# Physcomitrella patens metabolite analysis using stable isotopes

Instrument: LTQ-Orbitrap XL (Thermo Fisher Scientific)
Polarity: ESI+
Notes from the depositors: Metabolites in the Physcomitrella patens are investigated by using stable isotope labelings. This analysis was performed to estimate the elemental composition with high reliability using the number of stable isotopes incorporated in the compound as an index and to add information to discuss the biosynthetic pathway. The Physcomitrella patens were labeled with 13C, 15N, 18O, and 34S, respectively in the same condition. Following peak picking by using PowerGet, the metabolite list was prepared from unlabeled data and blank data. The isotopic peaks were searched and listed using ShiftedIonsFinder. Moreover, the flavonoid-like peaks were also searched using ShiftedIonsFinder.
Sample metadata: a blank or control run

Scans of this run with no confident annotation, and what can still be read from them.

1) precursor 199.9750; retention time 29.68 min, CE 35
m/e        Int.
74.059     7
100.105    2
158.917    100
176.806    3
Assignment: Likely inorganic or metal-containing ion. (p = 0.65) The spectrum may be mixed.

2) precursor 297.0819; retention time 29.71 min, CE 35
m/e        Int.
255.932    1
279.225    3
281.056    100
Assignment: Likely siloxane background ion. A better scan would help confirm this. (p = 0.93)

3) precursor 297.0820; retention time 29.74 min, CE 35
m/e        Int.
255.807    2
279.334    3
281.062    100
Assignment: Likely siloxane background ion. A better scan would help confirm this. (p = 0.93)

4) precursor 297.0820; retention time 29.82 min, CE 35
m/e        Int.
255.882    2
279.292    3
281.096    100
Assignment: Likely siloxane background ion. A better scan would help confirm this. (p = 0.93)

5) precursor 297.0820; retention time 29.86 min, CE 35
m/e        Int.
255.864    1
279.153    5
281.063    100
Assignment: Likely siloxane background ion. A better scan would help confirm this. (p = 0.93)

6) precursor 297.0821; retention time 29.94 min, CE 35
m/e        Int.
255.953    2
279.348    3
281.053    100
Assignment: Likely siloxane background ion. A better scan would help confirm this. (p = 0.93)

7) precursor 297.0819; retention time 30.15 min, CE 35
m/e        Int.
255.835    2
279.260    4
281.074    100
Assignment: Likely siloxane background ion. A better scan would help confirm this. (p = 0.93)

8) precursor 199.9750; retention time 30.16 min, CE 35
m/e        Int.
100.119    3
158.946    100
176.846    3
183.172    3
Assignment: Likely inorganic or metal-containing ion. (p = 0.65) The spectrum may be mixed.

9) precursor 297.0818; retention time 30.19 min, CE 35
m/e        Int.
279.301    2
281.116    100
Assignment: Likely siloxane background ion. A better scan would help confirm this. (p = 0.93)

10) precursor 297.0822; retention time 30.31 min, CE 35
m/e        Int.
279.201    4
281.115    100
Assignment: Likely siloxane background ion. A better scan would help confirm this. (p = 0.93)

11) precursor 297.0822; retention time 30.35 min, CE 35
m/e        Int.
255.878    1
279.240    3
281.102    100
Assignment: Likely siloxane background ion. A better scan would help confirm this. (p = 0.93)

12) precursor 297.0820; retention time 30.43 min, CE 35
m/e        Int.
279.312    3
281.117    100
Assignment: Likely siloxane background ion. A better scan would help confirm this. (p = 0.93)

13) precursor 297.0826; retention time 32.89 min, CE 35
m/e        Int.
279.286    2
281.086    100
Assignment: Likely siloxane background ion. A better scan would help confirm this. (p = 0.93)

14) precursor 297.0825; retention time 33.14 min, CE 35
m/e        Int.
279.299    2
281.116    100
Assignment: Likely siloxane background ion. A better scan would help confirm this. (p = 0.93)

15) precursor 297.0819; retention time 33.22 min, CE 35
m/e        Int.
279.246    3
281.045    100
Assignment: Likely siloxane background ion. (p = 0.95)

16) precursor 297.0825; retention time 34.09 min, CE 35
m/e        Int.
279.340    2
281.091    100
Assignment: Likely siloxane background ion. A better scan would help confirm this. (p = 0.93)
